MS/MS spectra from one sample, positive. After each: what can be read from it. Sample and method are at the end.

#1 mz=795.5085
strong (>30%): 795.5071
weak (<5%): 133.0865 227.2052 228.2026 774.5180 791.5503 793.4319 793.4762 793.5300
Composition C38H76NaO15+; not identified further. Another ion of the same compound would help confirm this. tR 6.1 min.

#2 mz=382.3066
strong (>30%): 144.0768 [C5H10N3O2+] 382.3066 [precursor]
medium (5-30%): 127.0504 [C5H7N2O2+] 341.2128 359.2247
weak (<5%): 95.0856 131.0827
Ion formula probably C21H40N3O3+. A better scan would help confirm this. Confidence 0.79. tR 6.0 min.

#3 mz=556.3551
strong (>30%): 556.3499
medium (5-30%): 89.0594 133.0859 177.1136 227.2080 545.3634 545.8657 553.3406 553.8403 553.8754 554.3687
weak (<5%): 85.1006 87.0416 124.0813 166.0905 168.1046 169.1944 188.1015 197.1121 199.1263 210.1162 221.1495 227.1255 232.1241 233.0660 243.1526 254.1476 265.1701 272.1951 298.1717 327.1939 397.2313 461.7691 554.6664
Small ions: 169.1944 C12H25+, 89.0594 C4H9O2+, 85.1006 C6H13+. tR 6.0 min.

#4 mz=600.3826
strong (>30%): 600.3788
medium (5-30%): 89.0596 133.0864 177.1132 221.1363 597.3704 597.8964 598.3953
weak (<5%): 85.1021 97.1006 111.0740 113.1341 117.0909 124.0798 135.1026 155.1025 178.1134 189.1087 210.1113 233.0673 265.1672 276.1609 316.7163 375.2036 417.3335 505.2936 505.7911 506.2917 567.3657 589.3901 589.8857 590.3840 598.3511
Small ions: 117.0909 C6H13O2+, 97.1006 C7H13+, 89.0596 C4H9O2+. tR 6.0 min.

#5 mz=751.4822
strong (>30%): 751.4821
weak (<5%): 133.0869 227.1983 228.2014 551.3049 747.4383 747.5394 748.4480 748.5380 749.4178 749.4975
Ion formula probably C36H72NaO14+. tR 6.1 min.

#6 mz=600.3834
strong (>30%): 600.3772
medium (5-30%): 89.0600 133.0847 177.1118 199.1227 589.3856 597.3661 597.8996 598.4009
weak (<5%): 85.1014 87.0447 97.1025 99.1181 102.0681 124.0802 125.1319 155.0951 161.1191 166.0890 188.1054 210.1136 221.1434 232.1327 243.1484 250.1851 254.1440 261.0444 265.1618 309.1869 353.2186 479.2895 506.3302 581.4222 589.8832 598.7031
Small ions: 125.1319 C9H17+, 89.0600 C4H9O2+, 87.0447 C4H7O2+, 85.1014 C6H13+. tR 6.0 min.

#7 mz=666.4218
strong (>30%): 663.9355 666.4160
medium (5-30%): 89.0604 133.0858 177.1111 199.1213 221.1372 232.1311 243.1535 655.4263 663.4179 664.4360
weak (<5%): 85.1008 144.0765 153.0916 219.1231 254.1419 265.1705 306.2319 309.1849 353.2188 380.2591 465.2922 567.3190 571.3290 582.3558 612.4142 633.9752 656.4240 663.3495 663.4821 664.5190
Small ions: 153.0916 C9H13O2+, 144.0765 C5H10N3O2+, 85.1008 C6H13+. tR 6.0 min.

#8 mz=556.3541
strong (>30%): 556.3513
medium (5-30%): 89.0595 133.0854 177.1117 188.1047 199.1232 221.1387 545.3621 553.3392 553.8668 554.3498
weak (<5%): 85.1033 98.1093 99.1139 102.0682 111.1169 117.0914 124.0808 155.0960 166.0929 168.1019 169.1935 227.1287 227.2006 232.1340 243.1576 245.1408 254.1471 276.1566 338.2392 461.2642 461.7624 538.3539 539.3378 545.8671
Small ions: 117.0914 C6H13O2+, 111.1169 C8H15+, 89.0595 C4H9O2+. tR 6.0 min.

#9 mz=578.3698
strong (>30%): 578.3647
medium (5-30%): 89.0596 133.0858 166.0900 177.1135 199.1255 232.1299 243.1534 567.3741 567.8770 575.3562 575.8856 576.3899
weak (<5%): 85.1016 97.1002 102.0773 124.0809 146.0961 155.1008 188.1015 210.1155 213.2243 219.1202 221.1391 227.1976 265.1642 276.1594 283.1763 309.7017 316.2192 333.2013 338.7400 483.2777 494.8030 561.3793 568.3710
Small ions: 146.0961 C10H12N+, 89.0596 C4H9O2+, 85.1016 C6H13+. tR 6.0 min.

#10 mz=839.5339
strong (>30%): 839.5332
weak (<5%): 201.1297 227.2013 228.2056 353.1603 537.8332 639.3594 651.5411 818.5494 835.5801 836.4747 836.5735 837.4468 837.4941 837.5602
Ion formula probably C40H80NaO16+. Another ion of the same compound would help confirm this. tR 6.0 min.

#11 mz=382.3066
strong (>30%): 127.0497 [C5H7N2O2+] 144.0768 [C5H10N3O2+] 382.3075 [precursor]
medium (5-30%): 341.2151 359.2232
weak (<5%): 99.0564 128.0525 145.0764
Ion formula probably C21H40N3O3+. A better scan would help confirm this. Confidence 0.79. tR 6.0 min.

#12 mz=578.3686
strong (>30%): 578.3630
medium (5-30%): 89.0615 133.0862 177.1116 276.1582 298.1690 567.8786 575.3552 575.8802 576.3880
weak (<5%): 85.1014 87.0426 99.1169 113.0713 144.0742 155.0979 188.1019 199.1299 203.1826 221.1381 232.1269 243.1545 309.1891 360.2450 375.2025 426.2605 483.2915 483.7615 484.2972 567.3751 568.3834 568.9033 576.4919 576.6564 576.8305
Small ions: 113.0713 C5H9N2O+, 99.1169 C7H15+, 85.1014 C6H13+. tR 6.0 min.

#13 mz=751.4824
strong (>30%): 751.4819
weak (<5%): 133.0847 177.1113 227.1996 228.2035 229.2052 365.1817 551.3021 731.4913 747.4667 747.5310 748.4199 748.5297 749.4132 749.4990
Ion formula probably C36H72NaO14+. tR 6.1 min.

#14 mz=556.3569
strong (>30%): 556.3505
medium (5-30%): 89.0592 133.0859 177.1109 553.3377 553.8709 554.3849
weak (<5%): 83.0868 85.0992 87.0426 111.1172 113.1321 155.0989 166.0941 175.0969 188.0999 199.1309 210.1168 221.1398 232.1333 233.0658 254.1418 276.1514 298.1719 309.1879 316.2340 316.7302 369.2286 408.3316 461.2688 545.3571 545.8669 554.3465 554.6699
Small ions: 113.1321 C8H17+, 111.1172 C8H15+, 89.0592 C4H9O2+. tR 6.0 min.

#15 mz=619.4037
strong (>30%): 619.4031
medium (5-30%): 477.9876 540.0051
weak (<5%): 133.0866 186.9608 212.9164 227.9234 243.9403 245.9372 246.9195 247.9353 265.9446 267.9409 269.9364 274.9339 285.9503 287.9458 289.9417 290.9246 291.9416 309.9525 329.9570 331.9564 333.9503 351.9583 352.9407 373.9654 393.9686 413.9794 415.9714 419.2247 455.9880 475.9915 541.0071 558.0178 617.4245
Ion formula probably C30H60NaO11+. A better scan would help confirm this. tR 6.1 min.

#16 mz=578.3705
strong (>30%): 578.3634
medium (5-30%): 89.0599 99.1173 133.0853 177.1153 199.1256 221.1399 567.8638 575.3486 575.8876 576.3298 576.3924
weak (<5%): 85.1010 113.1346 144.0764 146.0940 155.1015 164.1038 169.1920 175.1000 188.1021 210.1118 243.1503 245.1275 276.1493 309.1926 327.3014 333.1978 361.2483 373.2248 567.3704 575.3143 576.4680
Small ions: 144.0764 C5H10N3O2+, 99.1173 C7H15+, 89.0599 C4H9O2+, 85.1010 C6H13+. tR 6.0 min.
